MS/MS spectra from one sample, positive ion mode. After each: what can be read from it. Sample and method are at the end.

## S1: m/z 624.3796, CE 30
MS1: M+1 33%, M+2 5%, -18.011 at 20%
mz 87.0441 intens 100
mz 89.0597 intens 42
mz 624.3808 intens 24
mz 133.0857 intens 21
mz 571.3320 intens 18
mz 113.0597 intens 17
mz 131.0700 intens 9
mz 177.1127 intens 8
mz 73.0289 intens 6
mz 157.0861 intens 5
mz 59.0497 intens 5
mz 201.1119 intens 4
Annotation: Ion formula probably C26H58NO15+. Another ion of the same compound would help confirm this. Estimated probability 0.57. Observed at 6.9 min.
Peak assignments: 624.3808 C26H58NO15+ (precursor); 571.3320 C26H51O13+ (loss of 2 H2O + NH3); 201.1119 C10H17O4+; 177.1127 C8H17O4+; 157.0861 C8H13O3+; 133.0857 C6H13O3+; 131.0700 C6H11O3+; 113.0597 C6H9O2+; 89.0597 C4H9O2+; 87.0441 C4H7O2+; 73.0289 C3H5O2+; 59.0497 C3H7O+

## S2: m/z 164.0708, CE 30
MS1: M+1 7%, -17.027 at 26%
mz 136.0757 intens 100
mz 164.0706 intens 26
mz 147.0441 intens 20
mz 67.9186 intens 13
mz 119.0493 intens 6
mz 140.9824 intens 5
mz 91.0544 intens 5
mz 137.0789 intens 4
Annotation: The ion is C9H10NO2+. This scan alone may not settle the call. Estimated probability 0.97. Observed at 6.8 min.
Peak assignments: 164.0706 C9H10NO2+ (precursor); 147.0441 C9H7O2+ (loss of NH3); 136.0757 C8H10NO+ (loss of CO); 119.0493 C8H7O+ (loss of CH3NO); 91.0544 C7H7+ (loss of C2H3NO2)

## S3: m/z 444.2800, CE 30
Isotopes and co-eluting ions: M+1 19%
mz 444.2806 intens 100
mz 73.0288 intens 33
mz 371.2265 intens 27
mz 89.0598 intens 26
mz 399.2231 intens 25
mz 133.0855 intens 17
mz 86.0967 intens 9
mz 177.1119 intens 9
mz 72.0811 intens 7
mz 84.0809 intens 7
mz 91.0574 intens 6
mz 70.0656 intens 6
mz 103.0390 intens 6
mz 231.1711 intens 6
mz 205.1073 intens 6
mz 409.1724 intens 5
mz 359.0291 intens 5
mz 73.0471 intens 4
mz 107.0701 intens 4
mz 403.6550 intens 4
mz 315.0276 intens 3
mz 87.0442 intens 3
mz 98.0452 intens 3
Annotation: The ion is C19H42NO10+. This scan alone may not settle the call. Estimated probability 0.97. Observed at 6.8 min.
Peak assignments: 444.2806 C19H42NO10+ (precursor); 399.2231 C17H35O10+ (loss of C2H7N); 371.2265 C16H35O9+ (loss of C3H7NO); 205.1073 C9H17O5+; 177.1119 C8H17O4+; 133.0855 C6H13O3+; 107.0701 C4H11O3+; 103.0390 C4H7O3+; 89.0598 C4H9O2+; 87.0442 C4H7O2+; 73.0288 C3H5O2+

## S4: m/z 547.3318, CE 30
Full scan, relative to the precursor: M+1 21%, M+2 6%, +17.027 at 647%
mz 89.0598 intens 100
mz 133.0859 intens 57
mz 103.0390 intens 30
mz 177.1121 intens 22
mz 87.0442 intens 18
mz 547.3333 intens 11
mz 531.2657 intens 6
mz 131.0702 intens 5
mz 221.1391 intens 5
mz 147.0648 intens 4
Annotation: [M+H]+ of C24H50O13, probably dodecaethylene glycol, OCCOCCOCCOCCOCCOCCOCCOCCOCCOCCOCCOCCO. Likely class: Organooxygen compounds. Estimated probability 0.81. Observed at 6.9 min.
Peak assignments: 547.3333 C24H51O13+ (precursor); 221.1391 C10H21O5+ (piece *CCOCCOCCOCCOCCO); 177.1121 C8H17O4+ (piece *CCOCCOCCOCCO); 147.0648 C6H11O4+; 133.0859 C6H13O3+ (piece *CCOCCOCCO); 131.0702 C6H11O3+; 103.0390 C4H7O3+; 89.0598 C4H9O2+ (piece *CCOCCO); 87.0442 C4H7O2+
Candidates for C24H50O13 [M+H]+, with the chance of each: 0.81 dodecaethylene glycol, OCCOCCOCCOCCOCCOCCOCCOCCOCCOCCOCCOCCO; 0.19 none of these

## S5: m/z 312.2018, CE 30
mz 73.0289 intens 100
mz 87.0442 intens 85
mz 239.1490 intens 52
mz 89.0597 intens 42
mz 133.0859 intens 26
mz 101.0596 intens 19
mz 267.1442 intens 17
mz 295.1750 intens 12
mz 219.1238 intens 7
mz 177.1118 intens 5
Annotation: C13H30NO7+; most likely C13H26O7 as [M+NH4]+. No structure assigned. This scan alone may not settle the call. Estimated probability 0.92. The spectrum may be mixed. Observed at 6.9 min.
Peak assignments: 295.1750 C13H27O7+ (loss of NH3); 267.1442 C11H23O7+ (loss of C2H7N); 239.1490 C10H23O6+ (loss of C3H7NO); 177.1118 C8H17O4+ (loss of C5H13NO3); 133.0859 C6H13O3+ (loss of C7H17NO4); 101.0596 C5H9O2+; 89.0597 C4H9O2+; 87.0442 C4H7O2+; 73.0289 C3H5O2+
Candidates for C13H26O7 [M+NH4]+, with the chance of each: 0.11 OCCOCCOCCOCCOCCOCC1CO1; 0.10 O=CCCOCCOCCOCCOCCOCCO (in silico); 0.08 CCOC(=O)CCOCCOCCOCCOCCO; 0.71 none of these

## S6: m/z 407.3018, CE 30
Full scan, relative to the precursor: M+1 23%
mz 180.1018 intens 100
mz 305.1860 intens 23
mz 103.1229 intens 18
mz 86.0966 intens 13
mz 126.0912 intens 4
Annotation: Ranked ion formulas (unconfirmed): C22H39N4O3+, score 0.88. The first would be C22H38N4O3 as [M+H]+. Under C22H39N4O3+: fragment formulas: 305.1860 C17H25N2O3+, 180.1018 C10H14NO2+, 126.0912 C7H12NO+, 103.1229 C5H15N2+, 86.0966 C5H12N+. Observed at 6.8 min.

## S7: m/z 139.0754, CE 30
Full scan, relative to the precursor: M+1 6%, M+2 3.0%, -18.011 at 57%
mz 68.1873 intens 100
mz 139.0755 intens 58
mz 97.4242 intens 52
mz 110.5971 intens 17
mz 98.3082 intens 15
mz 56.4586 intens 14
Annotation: Ion formula probably C8H11O2+. This scan alone may not settle the call. Much of the strong signal is not assigned to this ion. Observed at 6.9 min.

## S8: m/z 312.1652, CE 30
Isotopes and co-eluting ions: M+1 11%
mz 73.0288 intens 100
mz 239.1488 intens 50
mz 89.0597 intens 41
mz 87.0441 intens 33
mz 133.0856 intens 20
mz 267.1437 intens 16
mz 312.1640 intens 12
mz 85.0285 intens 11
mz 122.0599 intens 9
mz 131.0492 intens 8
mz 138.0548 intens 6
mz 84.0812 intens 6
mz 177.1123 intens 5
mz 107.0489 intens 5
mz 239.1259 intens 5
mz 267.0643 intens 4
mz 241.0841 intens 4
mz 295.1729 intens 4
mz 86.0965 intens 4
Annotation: C12H26NO8+; most likely C12H22O8 as [M+NH4]+. No structure assigned. Likely class: Carboxylic acids and derivatives. Estimated probability 0.72. Observed at 6.8 min.
Peak assignments: 312.1640 C12H26NO8+ (precursor); 267.1437 C11H23O7+ (loss of CH3NO); 239.1488 C10H23O6+ (loss of C2H3NO2); 177.1123 C8H17O4+ (loss of C4H9NO4); 133.0856 C6H13O3+ (loss of C6H13NO5); 131.0492 C9H7O+ (loss of C3H19NO7); 107.0489 C7H7O+; 89.0597 C4H9O2+; 87.0441 C4H7O2+; 85.0285 C4H5O2+; 73.0288 C3H5O2+
Candidates for C12H22O8 [M+NH4]+, with the chance of each: 0.18 O=COCCOCCOCCOCCOCCOC=O (in silico); 0.82 none of these

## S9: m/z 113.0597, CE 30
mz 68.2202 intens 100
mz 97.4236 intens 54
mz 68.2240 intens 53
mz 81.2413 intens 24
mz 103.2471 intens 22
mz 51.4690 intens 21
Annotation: Ion formula probably C6H9O2+. This scan alone may not settle the call. Much of the strong signal is not assigned to this ion. The spectrum may be mixed. Observed at 6.9 min.

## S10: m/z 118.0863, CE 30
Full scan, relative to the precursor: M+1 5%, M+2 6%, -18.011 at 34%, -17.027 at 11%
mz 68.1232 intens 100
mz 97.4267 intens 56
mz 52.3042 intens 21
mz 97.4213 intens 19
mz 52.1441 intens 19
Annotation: Ion formula probably C5H12NO2+. This scan alone may not settle the call. Much of the strong signal is not assigned to this ion. Observed at 6.8 min.

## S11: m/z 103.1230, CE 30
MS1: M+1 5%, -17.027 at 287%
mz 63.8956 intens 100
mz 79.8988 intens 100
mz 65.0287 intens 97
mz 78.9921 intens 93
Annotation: C5H15N2+; most likely C5H14N2 as [M+H]+. No structure assigned. Much of the strong signal is not assigned to this ion. Observed at 6.8 min.

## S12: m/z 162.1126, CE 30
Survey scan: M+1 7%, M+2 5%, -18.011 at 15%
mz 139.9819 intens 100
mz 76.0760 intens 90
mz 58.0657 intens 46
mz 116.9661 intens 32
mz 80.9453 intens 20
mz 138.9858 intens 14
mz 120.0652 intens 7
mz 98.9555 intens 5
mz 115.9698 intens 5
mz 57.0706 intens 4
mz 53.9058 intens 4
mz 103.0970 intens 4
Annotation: The ion is C7H16NO3+. Much of the strong signal is not assigned to this ion. Observed at 6.8 min.

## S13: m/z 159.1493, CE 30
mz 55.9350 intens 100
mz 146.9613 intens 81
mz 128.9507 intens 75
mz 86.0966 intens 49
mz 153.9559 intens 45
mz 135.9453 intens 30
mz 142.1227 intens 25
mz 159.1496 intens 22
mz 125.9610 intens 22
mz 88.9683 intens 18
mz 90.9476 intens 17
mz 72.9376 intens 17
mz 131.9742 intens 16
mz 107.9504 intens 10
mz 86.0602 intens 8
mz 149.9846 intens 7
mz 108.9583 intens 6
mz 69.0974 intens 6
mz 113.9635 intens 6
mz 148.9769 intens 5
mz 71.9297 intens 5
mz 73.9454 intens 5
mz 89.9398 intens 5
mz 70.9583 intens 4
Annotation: [M+H]+ of C8H18N2O, probably C3:0 Cadaverine, CCC(=O)NCCCCCN. Much of the strong signal is not assigned to this ion. The spectrum may be mixed. Observed at 6.9 min.

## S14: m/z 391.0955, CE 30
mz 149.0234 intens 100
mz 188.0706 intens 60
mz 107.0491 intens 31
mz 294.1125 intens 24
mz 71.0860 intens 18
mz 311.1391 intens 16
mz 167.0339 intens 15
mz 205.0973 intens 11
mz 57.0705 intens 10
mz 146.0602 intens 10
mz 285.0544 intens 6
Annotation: Ranked ion formulas (unconfirmed): C18H19N2O6S+, score 0.82. The first would be C18H18N2O6S as [M+H]+. Under C18H19N2O6S+: main product ions: 311.1391 C18H19N2O3+, 294.1125 C18H16NO3+, 285.0544 C11H13N2O5S+, 205.0973 C11H13N2O2+, 188.0706 C11H10NO2+, 167.0339 C8H7O4+, 149.0234 C8H5O3+, 146.0602 C9H8NO+, 107.0491 C7H7O+, 71.0860 C5H11+, 57.0705 C4H9+. The spectrum may be mixed. Observed at 6.9 min.

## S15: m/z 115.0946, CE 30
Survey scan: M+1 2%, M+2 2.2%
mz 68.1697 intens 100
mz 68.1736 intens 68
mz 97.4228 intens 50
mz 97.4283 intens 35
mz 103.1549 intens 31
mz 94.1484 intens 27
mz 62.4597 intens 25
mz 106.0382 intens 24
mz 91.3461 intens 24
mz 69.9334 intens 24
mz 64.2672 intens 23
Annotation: Ion formula probably C6H12NO+. What was isolated is the M+1 isotope of that ion. Observed at 6.9 min.

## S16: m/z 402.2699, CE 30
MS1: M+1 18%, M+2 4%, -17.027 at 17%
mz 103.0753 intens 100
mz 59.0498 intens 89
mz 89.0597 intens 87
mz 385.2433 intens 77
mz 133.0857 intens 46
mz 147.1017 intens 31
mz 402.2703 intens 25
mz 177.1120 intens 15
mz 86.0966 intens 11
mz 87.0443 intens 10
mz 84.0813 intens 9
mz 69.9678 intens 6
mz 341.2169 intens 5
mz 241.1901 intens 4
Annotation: [M+NH4]+ of C17H36O9; best candidate, uncertain: COCCOCCOCCOCCOCCOCCOCCOCCO. Estimated probability 0.70. Observed at 6.8 min.
Peak assignments: 402.2703 C17H40NO9+ (precursor); 385.2433 C17H37O9+ (loss of NH3); 341.2169 C15H33O8+ (loss of C2H7NO); 177.1120 C8H17O4+; 147.1017 C7H15O3+; 133.0857 C6H13O3+; 103.0753 C5H11O2+; 89.0597 C4H9O2+; 87.0443 C4H7O2+; 59.0498 C3H7O+
Candidates for C17H36O9 [M+NH4]+, with the chance of each: 0.70 COCCOCCOCCOCCOCCOCCOCCOCCO; 0.30 none of these

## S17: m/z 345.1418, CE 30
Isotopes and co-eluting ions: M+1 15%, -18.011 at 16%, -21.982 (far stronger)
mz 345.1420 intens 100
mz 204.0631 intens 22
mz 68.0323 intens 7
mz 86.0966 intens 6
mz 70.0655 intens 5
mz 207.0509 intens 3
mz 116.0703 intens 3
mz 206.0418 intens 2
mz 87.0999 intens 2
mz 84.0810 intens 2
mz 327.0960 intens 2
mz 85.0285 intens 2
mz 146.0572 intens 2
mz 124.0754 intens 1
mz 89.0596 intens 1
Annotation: By mass alone: 124.0754 C7H10NO+, 116.0703 C5H10NO2+, 89.0596 C4H9O2+, 86.0966 C5H12N+, 85.0285 C4H5O2+, 84.0810 C5H10N+, 70.0655 C4H8N+. Often a marker: 86.0966 (leucine or isoleucine immonium), 70.0655 (proline immonium); isomers are possible. Observed at 6.9 min.

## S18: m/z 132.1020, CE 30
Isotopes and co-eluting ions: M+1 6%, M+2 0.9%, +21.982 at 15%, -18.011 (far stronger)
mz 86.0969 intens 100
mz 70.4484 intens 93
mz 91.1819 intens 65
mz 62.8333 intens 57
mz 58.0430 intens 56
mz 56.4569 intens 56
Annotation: The ion is C6H14NO2+. This scan alone may not settle the call. Much of the strong signal is not assigned to this ion. Observed at 6.8 min.

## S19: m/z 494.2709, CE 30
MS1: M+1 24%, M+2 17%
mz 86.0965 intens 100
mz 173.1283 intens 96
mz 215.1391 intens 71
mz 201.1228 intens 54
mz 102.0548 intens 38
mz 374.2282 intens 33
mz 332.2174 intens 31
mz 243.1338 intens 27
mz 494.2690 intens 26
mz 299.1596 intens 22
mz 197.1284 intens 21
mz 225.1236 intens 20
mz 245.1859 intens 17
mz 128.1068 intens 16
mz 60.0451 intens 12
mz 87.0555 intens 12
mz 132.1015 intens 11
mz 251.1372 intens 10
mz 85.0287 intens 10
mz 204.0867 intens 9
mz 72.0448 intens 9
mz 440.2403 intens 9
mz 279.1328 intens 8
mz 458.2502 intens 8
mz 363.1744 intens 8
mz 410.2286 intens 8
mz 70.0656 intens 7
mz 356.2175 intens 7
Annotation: Ion formula probably C21H40N3O10+. Estimated probability 0.53. Observed at 6.8 min.
Peak assignments: 494.2690 C21H40N3O10+ (precursor); 458.2502 C21H36N3O8+ (loss of 2 H2O); 440.2403 C21H34N3O7+ (loss of 3 H2O); 410.2286 C20H32N3O6+ (loss of CH8O4); 374.2282 C17H32N3O6+ (loss of C4H8O4); 356.2175 C17H30N3O5+ (loss of C4H10O5); 332.2174 C15H30N3O5+ (loss of C6H10O5); 299.1596 C14H23N2O5+ (loss of C7H17NO5); 245.1859 C12H25N2O3+; 243.1338 C11H19N2O4+; 225.1236 C11H17N2O3+; 215.1391 C10H19N2O3+; 204.0867 C8H14NO5+; 201.1228 C9H17N2O3+; 197.1284 C10H17N2O2+; 173.1283 C8H17N2O2+; 132.1015 C6H14NO2+; 128.1068 C7H14NO+; 102.0548 C4H8NO2+; 87.0555 C3H7N2O+; 86.0965 C5H12N+; 85.0287 C4H5O2+; 72.0448 C3H6NO+; 70.0656 C4H8N+; 60.0451 C2H6NO+

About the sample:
Mass spectrometer: Thermo Scientific Q Exactive Plus
Accession: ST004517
